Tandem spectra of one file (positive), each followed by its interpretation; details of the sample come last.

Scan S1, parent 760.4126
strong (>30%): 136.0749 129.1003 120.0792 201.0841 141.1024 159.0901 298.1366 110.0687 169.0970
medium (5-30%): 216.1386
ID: No confident match or formula. RT = 370 s

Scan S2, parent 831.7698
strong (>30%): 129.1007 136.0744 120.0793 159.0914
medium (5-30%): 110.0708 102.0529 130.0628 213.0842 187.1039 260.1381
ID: Not annotated. RT = 374 s

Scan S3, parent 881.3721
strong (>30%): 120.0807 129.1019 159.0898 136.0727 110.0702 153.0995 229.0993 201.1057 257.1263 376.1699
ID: Low-mass fragments fit 120.0807 C8H10N+. Possible markers: 120.0807 (phenylalanine immonium). RT = 381 s

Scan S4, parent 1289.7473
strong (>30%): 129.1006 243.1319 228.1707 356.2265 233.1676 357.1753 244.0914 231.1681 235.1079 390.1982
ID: No annotation. RT = 387 s

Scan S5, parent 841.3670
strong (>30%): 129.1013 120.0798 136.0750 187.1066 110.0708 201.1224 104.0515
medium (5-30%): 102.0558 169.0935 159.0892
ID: Best ion formula, uncertain: C43H53N8O8S+. Confidence 0.53. RT = 392 s.
Fragment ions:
  m/z 201.1224 C9H17N2O3+
  m/z 187.1066 C8H15N2O3+
  m/z 136.0750 C8H10NO+
  m/z 129.1013 C6H13N2O+
  m/z 120.0798 C8H10N+
  m/z 110.0708 C5H8N3+
  m/z 104.0515 C4H10NS+
  m/z 102.0558 C4H8NO2+

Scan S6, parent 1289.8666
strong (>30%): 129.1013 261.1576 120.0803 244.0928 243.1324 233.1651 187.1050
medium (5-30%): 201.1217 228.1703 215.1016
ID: Low-mass fragments fit 120.0803 C8H10N+. Possible markers: 120.0803 (phenylalanine immonium). RT = 394 s

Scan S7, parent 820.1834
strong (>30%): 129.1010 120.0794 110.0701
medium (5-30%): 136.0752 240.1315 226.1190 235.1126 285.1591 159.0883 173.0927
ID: No confident match or formula. RT = 395 s

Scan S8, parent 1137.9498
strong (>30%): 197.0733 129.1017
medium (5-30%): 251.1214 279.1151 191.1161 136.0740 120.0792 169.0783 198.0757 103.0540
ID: Low-mass fragments fit 103.0540 C8H7+. RT = 401 s

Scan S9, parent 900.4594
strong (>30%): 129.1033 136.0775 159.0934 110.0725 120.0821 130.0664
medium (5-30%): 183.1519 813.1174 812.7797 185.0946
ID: No annotation. RT = 401 s

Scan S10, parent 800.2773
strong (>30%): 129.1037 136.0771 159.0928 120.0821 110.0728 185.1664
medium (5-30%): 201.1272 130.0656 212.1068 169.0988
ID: Low-mass fragments fit 130.0656 C9H8N+. Possible markers: 130.0656 (indole methylene). RT = 402 s

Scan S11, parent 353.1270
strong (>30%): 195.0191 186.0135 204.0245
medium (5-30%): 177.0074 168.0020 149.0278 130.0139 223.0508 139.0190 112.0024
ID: Ranked ion formulas (unconfirmed): C15H21N4O4S+, score 0.14. Low-mass fragments fit 112.0024 C4H2NO3+. RT = 406 s

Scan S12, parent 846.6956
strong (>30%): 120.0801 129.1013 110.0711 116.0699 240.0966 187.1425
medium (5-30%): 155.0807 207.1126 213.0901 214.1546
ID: Low-mass fragments fit 116.0699 C5H10NO2+. RT = 412 s

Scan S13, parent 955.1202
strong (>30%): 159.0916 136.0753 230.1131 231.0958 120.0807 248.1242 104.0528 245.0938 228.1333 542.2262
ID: Low-mass fragments fit 120.0807 C8H10N+. Possible markers: 120.0807 (phenylalanine immonium). RT = 416 s

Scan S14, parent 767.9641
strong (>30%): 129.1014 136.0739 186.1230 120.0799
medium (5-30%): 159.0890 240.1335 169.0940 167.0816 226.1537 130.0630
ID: Not annotated. RT = 421 s

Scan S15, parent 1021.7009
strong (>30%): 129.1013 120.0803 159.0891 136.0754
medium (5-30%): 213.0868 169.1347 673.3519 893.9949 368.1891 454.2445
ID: Low-mass fragments fit 120.0803 C8H10N+. Possible markers: 120.0803 (phenylalanine immonium). RT = 423 s

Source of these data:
Source: Homo sapiens
Instrument: maXis
Study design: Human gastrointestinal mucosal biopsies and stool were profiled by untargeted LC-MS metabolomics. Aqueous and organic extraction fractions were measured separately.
Method: aqueous extract, maXis
Material: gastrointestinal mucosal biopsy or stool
Data set: Human dataset
Tags: Human, Gastrointestinal tract
Accession: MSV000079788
